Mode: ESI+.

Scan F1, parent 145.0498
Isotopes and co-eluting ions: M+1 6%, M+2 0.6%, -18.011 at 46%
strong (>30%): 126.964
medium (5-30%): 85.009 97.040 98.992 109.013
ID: Tentative composition C6H9O4+. This scan alone may not settle the call. Some main peaks are unassigned, so the spectrum may be mixed. It comes off at 6.4 min. Energy setting: 35.

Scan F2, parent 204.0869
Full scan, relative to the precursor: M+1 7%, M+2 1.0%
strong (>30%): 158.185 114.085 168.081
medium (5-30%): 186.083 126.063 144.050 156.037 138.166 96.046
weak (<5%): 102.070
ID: Tentative composition C8H14NO5+. Another ion of the same compound would help confirm this. Some main peaks are unassigned, so the spectrum may be mixed. It comes off at 6.4 min. Energy setting: 35.

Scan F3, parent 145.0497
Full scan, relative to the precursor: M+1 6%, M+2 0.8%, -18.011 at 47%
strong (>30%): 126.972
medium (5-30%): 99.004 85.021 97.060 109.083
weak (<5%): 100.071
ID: Tentative composition C6H9O4+. This scan alone may not settle the call. Some main peaks are unassigned, so the spectrum may be mixed. It comes off at 6.5 min. Energy setting: 35.

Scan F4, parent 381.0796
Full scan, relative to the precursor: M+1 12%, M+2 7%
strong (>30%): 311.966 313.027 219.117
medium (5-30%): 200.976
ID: Reads as inorganic or metal-containing ion. This scan alone may not settle the call. It comes off at 6.5 min. Energy setting: 35.

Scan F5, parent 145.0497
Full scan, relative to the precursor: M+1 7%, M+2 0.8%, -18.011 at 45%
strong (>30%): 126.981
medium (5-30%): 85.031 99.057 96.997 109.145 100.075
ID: Tentative composition C6H9O4+. Some main peaks are unassigned, so the spectrum may be mixed. It comes off at 6.5 min. Energy setting: 35.

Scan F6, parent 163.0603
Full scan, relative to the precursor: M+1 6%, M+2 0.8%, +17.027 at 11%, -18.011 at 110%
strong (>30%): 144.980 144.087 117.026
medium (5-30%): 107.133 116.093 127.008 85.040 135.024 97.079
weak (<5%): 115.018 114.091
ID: Tentative composition C6H11O5+. This scan alone may not settle the call. Some main peaks are unassigned, so the spectrum may be mixed. It comes off at 6.5 min. Energy setting: 35.

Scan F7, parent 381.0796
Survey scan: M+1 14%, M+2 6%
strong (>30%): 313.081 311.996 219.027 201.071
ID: Reads as inorganic or metal-containing ion. This scan alone may not settle the call. It comes off at 6.5 min. Energy setting: 35.

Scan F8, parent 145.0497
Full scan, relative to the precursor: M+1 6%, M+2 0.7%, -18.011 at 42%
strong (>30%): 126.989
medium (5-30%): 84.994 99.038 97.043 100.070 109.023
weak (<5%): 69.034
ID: Tentative composition C6H9O4+. This scan alone may not settle the call. Some main peaks are unassigned, so the spectrum may be mixed. It comes off at 6.5 min. Energy setting: 35.

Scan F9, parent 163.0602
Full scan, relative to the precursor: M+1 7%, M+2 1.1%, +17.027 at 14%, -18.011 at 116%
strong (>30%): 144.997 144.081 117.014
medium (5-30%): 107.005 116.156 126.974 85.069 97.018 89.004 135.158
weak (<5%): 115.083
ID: Tentative composition C6H11O5+. Another ion of the same compound would help confirm this. Some main peaks are unassigned, so the spectrum may be mixed. It comes off at 6.5 min. Energy setting: 35.

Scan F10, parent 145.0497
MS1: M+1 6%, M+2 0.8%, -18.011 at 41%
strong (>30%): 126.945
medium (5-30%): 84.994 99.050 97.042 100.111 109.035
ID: Tentative composition C6H9O4+. This scan alone may not settle the call. Some main peaks are unassigned, so the spectrum may be mixed. It comes off at 6.6 min. Energy setting: 35.

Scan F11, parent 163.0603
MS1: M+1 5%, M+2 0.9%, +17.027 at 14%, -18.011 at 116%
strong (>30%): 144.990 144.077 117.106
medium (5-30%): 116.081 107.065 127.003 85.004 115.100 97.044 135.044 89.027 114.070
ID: Tentative composition C6H11O5+. Another ion of the same compound would help confirm this. Some main peaks are unassigned, so the spectrum may be mixed. It comes off at 6.6 min. Energy setting: 35.

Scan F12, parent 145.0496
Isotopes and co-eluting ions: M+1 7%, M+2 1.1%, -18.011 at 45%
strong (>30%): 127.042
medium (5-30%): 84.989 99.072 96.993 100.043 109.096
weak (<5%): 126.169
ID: Tentative composition C6H9O4+. This scan alone may not settle the call. It comes off at 6.6 min. Energy setting: 35.

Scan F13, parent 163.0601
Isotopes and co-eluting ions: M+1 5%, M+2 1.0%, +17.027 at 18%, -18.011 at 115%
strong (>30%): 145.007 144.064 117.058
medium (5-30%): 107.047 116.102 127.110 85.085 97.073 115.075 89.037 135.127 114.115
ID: Tentative composition C6H11O5+. This scan alone may not settle the call. Some main peaks are unassigned, so the spectrum may be mixed. It comes off at 6.6 min. Energy setting: 35.

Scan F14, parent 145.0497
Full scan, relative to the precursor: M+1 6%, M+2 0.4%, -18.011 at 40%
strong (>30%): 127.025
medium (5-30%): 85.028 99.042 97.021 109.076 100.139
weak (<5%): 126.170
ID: Tentative composition C6H9O4+. Some main peaks are unassigned, so the spectrum may be mixed. It comes off at 6.6 min. Energy setting: 35.

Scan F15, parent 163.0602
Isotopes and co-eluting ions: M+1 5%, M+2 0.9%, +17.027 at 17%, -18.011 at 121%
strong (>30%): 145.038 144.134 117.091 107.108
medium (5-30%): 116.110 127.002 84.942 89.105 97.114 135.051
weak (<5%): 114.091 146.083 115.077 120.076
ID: Tentative composition C6H11O5+. This scan alone may not settle the call. Some main peaks are unassigned, so the spectrum may be mixed. It comes off at 6.6 min. Energy setting: 35.

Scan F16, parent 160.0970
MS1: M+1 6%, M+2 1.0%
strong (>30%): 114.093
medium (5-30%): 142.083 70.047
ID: Tentative composition C7H14NO3+. It comes off at 6.6 min. Energy setting: 35.

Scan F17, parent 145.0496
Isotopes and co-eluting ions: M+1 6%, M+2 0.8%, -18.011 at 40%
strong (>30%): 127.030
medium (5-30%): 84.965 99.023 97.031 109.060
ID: Tentative composition C6H9O4+. This scan alone may not settle the call. Some main peaks are unassigned, so the spectrum may be mixed. It comes off at 6.6 min. Energy setting: 35.

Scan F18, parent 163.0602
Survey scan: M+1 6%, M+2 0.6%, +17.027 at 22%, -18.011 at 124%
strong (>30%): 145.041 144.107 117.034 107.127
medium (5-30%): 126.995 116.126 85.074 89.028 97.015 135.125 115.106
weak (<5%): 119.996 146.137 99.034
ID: Tentative composition C6H11O5+. This scan alone may not settle the call. Some main peaks are unassigned, so the spectrum may be mixed. It comes off at 6.6 min. Energy setting: 35.

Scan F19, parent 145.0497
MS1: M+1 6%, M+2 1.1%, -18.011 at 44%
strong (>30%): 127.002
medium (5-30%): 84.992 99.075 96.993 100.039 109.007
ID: Tentative composition C6H9O4+. This scan alone may not settle the call. Some main peaks are unassigned, so the spectrum may be mixed. It comes off at 6.7 min. Energy setting: 35.

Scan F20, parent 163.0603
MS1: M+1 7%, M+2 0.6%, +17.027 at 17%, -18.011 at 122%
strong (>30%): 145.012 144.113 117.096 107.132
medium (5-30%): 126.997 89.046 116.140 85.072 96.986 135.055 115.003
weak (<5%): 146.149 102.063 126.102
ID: Tentative composition C6H11O5+. This scan alone may not settle the call. Some main peaks are unassigned, so the spectrum may be mixed. It comes off at 6.7 min. Energy setting: 35.

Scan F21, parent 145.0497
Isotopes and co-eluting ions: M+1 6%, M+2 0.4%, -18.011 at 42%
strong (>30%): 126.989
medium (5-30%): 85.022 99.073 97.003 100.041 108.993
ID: Tentative composition C6H9O4+. This scan alone may not settle the call. Some main peaks are unassigned, so the spectrum may be mixed. It comes off at 6.7 min. Energy setting: 35.

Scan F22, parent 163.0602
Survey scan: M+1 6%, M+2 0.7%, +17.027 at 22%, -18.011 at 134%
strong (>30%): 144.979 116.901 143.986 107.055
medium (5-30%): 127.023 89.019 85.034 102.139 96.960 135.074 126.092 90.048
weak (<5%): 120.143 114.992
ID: Tentative composition C6H11O5+. This scan alone may not settle the call. Some main peaks are unassigned, so the spectrum may be mixed. It comes off at 6.7 min. Energy setting: 35.

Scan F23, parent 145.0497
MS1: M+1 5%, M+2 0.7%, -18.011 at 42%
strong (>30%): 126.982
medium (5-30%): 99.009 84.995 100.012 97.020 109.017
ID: Tentative composition C6H9O4+. This scan alone may not settle the call. Some main peaks are unassigned, so the spectrum may be mixed. It comes off at 6.7 min. Energy setting: 35.

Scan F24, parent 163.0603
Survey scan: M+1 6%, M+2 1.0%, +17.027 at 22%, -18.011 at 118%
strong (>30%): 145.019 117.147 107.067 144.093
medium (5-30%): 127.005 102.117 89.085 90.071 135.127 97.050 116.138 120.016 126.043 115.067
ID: Tentative composition C6H11O5+. This scan alone may not settle the call. Some main peaks are unassigned, so the spectrum may be mixed. It comes off at 6.7 min. Energy setting: 35.

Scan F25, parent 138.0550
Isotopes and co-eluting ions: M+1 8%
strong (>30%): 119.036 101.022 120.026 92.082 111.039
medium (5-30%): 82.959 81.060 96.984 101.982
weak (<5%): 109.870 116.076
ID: Tentative composition C7H8NO2+. Some main peaks are unassigned, so the spectrum may be mixed. It comes off at 6.8 min. Energy setting: 35.

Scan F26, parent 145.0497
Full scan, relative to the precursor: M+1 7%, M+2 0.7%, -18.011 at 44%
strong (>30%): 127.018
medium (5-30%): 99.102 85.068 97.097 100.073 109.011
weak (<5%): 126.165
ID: Tentative composition C6H9O4+. This scan alone may not settle the call. Some main peaks are unassigned, so the spectrum may be mixed. It comes off at 6.8 min. Energy setting: 35.

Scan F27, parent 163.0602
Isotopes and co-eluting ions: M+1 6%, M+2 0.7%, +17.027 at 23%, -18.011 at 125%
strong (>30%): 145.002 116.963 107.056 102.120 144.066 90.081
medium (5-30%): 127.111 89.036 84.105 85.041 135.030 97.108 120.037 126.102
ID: Tentative composition C6H11O5+. This scan alone may not settle the call. Some main peaks are unassigned, so the spectrum may be mixed. It comes off at 6.8 min. Energy setting: 35.

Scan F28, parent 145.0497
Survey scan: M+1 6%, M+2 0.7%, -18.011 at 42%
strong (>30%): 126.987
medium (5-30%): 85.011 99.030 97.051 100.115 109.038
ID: Tentative composition C6H9O4+. This scan alone may not settle the call. Some main peaks are unassigned, so the spectrum may be mixed. It comes off at 6.8 min. Energy setting: 35.

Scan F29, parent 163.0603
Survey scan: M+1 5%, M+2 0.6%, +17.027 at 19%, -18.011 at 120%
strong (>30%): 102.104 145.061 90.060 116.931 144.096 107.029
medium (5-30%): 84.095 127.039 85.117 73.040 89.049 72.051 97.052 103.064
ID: Tentative composition C6H11O5+. This scan alone may not settle the call. Some main peaks are unassigned, so the spectrum may be mixed. It comes off at 6.8 min. Energy setting: 35.

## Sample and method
Listed for the study as a whole: Jatropha curcas, blank sample
Mass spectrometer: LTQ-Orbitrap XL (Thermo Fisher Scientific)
Sample: dev stage: stage 3; organism: Jatropha curcas; tissue: fruit; isolate: KDRI2022_SE15_JC0003
Title: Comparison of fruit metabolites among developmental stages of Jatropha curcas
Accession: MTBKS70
